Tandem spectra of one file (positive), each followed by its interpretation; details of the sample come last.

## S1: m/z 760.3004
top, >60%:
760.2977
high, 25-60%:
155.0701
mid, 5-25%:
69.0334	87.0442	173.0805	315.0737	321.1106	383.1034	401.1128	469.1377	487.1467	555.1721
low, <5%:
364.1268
By mass alone: 155.0701 C8H11O3+, 87.0442 C4H7O2+, 69.0334 C4H5O+. Elutes at 13.7 min.

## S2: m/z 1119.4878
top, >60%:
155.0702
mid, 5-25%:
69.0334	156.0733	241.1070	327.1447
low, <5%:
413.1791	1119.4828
By mass alone: 155.0702 C8H11O3+, 69.0334 C4H5O+. Elutes at 13.6 min.

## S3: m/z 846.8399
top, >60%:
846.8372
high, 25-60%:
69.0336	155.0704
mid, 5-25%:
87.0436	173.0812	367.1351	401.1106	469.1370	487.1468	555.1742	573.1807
By mass alone: 155.0704 C8H11O3+, 87.0436 C4H7O2+, 69.0336 C4H5O+. Elutes at 14.3 min.

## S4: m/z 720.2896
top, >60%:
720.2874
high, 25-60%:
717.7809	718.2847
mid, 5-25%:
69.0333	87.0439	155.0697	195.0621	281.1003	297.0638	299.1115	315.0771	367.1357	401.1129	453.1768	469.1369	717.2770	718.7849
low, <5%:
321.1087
By mass alone: 155.0697 C8H11O3+, 87.0439 C4H7O2+, 69.0333 C4H5O+. Elutes at 13.4 min.

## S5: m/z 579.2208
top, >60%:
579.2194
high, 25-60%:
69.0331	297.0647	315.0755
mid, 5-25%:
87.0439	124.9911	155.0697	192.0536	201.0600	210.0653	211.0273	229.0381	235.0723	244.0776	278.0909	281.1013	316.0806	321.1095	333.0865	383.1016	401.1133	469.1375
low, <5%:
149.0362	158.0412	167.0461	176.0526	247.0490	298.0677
By mass alone: 155.0697 C8H11O3+, 87.0439 C4H7O2+, 69.0331 C4H5O+. Elutes at 13.6 min.

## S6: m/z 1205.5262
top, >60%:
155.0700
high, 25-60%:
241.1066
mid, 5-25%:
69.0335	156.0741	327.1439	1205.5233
By mass alone: 155.0700 C8H11O3+, 69.0335 C4H5O+. Elutes at 13.9 min.

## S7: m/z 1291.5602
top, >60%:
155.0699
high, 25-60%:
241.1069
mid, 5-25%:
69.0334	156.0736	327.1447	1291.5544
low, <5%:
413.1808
By mass alone: 155.0699 C8H11O3+, 69.0334 C4H5O+. Elutes at 14.2 min.

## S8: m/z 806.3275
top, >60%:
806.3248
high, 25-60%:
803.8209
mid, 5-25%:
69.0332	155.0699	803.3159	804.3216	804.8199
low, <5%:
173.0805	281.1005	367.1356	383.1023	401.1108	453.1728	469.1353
By mass alone: 155.0699 C8H11O3+, 69.0332 C4H5O+. Elutes at 14.0 min.

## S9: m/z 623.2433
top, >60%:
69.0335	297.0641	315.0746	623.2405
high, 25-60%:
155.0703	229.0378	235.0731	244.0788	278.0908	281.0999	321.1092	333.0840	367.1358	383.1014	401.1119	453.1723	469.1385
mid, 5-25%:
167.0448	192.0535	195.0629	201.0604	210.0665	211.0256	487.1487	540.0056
By mass alone: 155.0703 C8H11O3+, 69.0335 C4H5O+. Elutes at 13.9 min.

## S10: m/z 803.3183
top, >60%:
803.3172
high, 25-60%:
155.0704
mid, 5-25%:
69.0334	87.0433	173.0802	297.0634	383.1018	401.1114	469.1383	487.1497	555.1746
By mass alone: 155.0704 C8H11O3+, 69.0334 C4H5O+. Elutes at 14.0 min.

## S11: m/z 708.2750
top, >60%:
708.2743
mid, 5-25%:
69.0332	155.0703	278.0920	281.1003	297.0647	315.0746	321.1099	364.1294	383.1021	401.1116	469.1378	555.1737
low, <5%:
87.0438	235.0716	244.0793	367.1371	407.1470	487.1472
By mass alone: 155.0703 C8H11O3+, 87.0438 C4H7O2+, 69.0332 C4H5O+. Elutes at 14.5 min.

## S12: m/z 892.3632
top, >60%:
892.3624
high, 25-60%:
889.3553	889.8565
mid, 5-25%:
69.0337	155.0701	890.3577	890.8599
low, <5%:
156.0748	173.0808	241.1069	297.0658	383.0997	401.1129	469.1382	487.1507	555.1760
By mass alone: 173.0808 C8H13O4+, 155.0701 C8H11O3+, 69.0337 C4H5O+. Elutes at 14.6 min.

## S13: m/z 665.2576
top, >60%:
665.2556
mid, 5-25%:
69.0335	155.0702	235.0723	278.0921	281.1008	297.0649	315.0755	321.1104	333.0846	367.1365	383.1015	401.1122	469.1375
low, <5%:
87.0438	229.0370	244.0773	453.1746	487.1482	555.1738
By mass alone: 155.0702 C8H11O3+, 87.0438 C4H7O2+, 69.0335 C4H5O+. Elutes at 14.2 min.

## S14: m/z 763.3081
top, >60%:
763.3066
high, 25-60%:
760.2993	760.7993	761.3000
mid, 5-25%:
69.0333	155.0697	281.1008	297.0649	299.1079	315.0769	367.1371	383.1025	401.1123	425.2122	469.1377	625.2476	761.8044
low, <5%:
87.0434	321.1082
By mass alone: 87.0434 C4H7O2+, 69.0333 C4H5O+. Elutes at 13.7 min.

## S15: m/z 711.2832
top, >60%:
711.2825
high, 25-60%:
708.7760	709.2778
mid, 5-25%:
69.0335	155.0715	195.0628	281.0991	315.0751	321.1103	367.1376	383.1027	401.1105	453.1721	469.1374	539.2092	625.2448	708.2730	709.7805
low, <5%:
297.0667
Best ion formula, uncertain: C32H48NaO16+. Elutes at 14.5 min.

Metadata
Acquired on: impact
Run type: blank
Data set: Burkholderia trimethoprim LB
